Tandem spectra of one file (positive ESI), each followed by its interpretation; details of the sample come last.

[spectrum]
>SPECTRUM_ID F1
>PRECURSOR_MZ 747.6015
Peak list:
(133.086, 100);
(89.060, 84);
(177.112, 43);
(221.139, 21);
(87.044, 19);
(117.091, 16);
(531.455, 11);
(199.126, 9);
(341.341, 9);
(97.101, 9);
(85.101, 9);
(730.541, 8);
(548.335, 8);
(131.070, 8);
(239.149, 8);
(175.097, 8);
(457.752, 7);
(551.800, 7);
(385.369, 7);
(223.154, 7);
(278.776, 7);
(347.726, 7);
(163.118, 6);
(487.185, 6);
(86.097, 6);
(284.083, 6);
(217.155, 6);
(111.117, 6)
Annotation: By mass alone: 131.070 C6H11O3+, 117.091 C6H13O2+, 111.117 C8H15+, 97.101 C7H13+, 89.060 C4H9O2+, 87.044 C4H7O2+, 86.097 C5H12N+, 85.101 C6H13+. Often a marker: 89.060 (polyethylene glycol unit); isomers are possible. Ranked ion formulas (unconfirmed): C42H83O10+, score 0.26. The spectrum may be mixed. Retention time: 6.1 min. Collision energy 35.

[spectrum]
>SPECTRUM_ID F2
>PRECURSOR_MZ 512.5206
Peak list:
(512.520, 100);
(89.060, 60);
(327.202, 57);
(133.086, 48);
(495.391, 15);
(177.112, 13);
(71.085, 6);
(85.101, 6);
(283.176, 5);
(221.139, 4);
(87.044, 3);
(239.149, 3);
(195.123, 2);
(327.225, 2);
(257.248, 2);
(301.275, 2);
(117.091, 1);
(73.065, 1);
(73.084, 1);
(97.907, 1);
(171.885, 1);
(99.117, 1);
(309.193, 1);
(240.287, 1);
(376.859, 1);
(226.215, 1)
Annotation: By mass alone: 89.060 C4H9O2+, 87.044 C4H7O2+, 85.101 C6H13+, 71.085 C5H11+. Often a marker: 89.060 (polyethylene glycol unit); isomers are possible. The spectrum may be mixed. Retention time: 6.1 min. Collision energy 35.

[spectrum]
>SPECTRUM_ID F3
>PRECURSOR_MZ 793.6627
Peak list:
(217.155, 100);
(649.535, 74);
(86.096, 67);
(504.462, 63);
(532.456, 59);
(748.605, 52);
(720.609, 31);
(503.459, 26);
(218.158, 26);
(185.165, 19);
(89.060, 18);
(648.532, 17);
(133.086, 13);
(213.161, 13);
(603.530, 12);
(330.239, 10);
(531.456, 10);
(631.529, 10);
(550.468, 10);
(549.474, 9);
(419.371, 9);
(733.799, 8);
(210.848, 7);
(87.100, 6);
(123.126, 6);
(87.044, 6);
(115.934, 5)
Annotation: Precursor loses C2H7N to 748.605. By mass alone: 89.060 C4H9O2+, 87.044 C4H7O2+, 86.096 C5H12N+. Often a marker: 89.060 (polyethylene glycol unit), 86.096 (leucine or isoleucine immonium); isomers are possible. Retention time: 6.1 min. Collision energy 35.

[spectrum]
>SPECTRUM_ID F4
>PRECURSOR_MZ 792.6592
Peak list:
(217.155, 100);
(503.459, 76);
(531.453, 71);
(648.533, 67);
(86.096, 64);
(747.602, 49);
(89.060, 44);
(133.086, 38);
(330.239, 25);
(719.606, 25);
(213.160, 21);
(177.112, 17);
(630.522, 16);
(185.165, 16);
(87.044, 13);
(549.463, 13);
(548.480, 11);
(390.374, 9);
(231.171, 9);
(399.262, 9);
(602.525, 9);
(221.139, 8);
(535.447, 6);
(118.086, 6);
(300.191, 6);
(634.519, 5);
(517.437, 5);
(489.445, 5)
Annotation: Precursor loses C2H7N to 747.602. By mass alone: 118.086 C5H12NO2+, 89.060 C4H9O2+, 87.044 C4H7O2+, 86.096 C5H12N+. Often a marker: 89.060 (polyethylene glycol unit), 86.096 (leucine or isoleucine immonium); isomers are possible. The spectrum may be mixed. Retention time: 6.1 min. Collision energy 35.

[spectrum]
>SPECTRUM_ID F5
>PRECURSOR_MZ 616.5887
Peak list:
(89.060, 100);
(133.086, 58);
(177.113, 20);
(416.259, 11);
(601.066, 11);
(83.086, 11) [C6H11+];
(148.814, 11);
(221.273, 11);
(189.095, 11);
(221.139, 10);
(196.871, 10);
(138.032, 10);
(146.948, 10);
(236.286, 9);
(335.010, 9);
(90.064, 9);
(178.049, 9)
Annotation: Tentative composition C37H78NO5+. The spectrum may be mixed. Retention time: 6.1 min. Collision energy 35.

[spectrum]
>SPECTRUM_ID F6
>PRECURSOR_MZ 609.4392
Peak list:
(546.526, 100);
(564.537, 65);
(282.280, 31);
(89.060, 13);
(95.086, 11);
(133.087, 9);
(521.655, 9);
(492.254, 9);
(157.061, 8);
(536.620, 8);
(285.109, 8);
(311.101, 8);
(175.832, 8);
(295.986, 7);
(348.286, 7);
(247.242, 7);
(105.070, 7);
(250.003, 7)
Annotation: By mass alone: 157.061 C6H9N2O3+, 105.070 C8H9+, 95.086 C7H11+, 89.060 C4H9O2+. The spectrum may be mixed. Retention time: 6.1 min. Collision energy 35.

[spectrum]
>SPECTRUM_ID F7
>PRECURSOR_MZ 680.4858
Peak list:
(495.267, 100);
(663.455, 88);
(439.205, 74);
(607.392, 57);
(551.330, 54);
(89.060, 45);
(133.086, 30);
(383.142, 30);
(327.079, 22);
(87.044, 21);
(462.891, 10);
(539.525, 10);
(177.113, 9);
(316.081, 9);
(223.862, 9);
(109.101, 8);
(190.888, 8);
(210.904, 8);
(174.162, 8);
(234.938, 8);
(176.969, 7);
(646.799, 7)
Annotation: By mass alone: 109.101 C8H13+, 89.060 C4H9O2+, 87.044 C4H7O2+. Often a marker: 89.060 (polyethylene glycol unit); isomers are possible. Retention time: 6.1 min. Collision energy 35.

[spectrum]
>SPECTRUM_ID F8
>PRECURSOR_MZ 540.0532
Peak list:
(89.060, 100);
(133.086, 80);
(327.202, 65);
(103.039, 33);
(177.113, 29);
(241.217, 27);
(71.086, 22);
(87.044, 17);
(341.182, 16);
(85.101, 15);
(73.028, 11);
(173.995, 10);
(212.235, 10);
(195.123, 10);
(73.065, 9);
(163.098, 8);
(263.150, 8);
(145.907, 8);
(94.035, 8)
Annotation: By mass alone: 163.098 C8H11N4+, 103.039 C4H7O3+, 89.060 C4H9O2+, 87.044 C4H7O2+, 85.101 C6H13+, 73.065 C4H9O+, 73.028 C3H5O2+, 71.086 C5H11+. Often a marker: 89.060 (polyethylene glycol unit); isomers are possible. The spectrum may be mixed. Retention time: 6.1 min. Collision energy 35.

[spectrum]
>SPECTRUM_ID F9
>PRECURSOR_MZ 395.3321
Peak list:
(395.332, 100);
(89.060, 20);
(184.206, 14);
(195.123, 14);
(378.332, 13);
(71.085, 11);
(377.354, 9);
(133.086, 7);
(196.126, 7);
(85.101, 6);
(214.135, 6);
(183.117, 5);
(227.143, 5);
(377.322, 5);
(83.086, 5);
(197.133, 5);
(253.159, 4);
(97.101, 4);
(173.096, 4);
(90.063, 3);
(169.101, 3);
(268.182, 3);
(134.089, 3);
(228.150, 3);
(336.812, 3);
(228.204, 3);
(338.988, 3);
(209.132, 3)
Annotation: Tentative composition C28H43O+. The call may need more than this one scan. Retention time: 6.1 min. Collision energy 35.

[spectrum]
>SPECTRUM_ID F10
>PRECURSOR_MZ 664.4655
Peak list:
(664.468, 100) [precursor];
(133.086, 47);
(277.217, 39) [C18H29O2+];
(647.439, 38) [C34H63O11+ (NH3 lost)];
(496.270, 37);
(89.060, 33) [C4H9O2+];
(227.201, 28) [C14H27O2+];
(608.395, 24);
(552.333, 20);
(383.142, 15);
(409.937, 14);
(440.208, 14);
(388.117, 13);
(434.530, 13);
(124.046, 13);
(579.974, 12);
(165.197, 12);
(259.121, 11) [C15H17NO3+•];
(486.785, 11);
(377.898, 11)
Annotation: Tentative composition C34H66NO11+. The call may need more than this one scan. Retention time: 6.1 min. Collision energy 35.

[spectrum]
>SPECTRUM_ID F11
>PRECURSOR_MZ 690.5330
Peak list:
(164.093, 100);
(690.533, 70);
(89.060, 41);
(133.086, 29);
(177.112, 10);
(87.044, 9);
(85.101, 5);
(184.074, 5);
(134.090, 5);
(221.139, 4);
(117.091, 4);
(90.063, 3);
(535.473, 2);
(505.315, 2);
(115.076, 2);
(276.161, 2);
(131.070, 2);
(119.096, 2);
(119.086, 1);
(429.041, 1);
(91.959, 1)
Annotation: Tentative composition C41H72NO7+. Another ion of the same compound would help confirm this. The spectrum may be mixed. Retention time: 6.2 min. Collision energy 35.

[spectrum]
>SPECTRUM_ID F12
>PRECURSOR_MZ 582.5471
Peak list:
(89.060, 100);
(283.264, 67) [C18H35O2+];
(133.086, 65);
(85.101, 37) [C6H13+];
(501.467, 37) [C34H61O2+ (C2H11NO2 lost)];
(233.889, 37);
(507.135, 33);
(539.488, 31);
(87.044, 31) [C4H7O2+];
(579.579, 28)
Annotation: Tentative composition C36H72NO4+. Retention time: 6.2 min. Collision energy 35.

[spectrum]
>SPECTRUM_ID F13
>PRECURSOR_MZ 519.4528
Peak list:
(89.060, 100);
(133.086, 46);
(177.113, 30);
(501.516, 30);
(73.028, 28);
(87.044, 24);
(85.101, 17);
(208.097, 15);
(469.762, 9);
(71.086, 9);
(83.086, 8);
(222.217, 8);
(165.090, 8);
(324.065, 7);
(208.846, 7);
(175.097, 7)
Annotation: By mass alone: 89.060 C4H9O2+, 87.044 C4H7O2+, 85.101 C6H13+, 83.086 C6H11+, 73.028 C3H5O2+, 71.086 C5H11+. Often a marker: 89.060 (polyethylene glycol unit); isomers are possible. The spectrum may be mixed. Retention time: 6.2 min. Collision energy 35.

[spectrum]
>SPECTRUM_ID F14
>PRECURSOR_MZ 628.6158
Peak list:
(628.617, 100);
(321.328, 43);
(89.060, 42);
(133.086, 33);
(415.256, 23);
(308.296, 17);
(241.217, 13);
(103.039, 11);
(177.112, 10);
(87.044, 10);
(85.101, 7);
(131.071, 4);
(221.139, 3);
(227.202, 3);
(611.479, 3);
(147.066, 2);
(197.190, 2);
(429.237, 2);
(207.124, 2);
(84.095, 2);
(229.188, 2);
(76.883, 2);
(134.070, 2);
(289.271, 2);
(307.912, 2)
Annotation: Tentative composition C41H78N3O+. A better scan would help confirm this. The spectrum may be mixed. Retention time: 6.2 min. Collision energy 35.

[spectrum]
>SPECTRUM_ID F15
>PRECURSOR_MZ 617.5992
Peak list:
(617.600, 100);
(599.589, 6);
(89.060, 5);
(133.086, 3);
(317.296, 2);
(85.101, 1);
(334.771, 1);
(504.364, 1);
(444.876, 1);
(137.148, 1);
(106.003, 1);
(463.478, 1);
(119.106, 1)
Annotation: Precursor loses H2O to 599.589. By mass alone: 89.060 C4H9O2+, 85.101 C6H13+. Often a marker: 89.060 (polyethylene glycol unit); isomers are possible. The spectrum may be mixed. Retention time: 6.2 min. Collision energy 35.

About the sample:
Organism or sample type: Homo sapiens
Acquired on: Obitrap ID-X Tribrid
Study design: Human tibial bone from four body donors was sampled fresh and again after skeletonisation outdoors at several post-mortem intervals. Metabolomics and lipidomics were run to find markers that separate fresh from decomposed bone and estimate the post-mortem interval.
Decomposition stage: Skeletonised
Material: tibial bone
Method: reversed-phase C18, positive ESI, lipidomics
Clinical group: deceased body donor
Time: 219 days post-mortem
Study: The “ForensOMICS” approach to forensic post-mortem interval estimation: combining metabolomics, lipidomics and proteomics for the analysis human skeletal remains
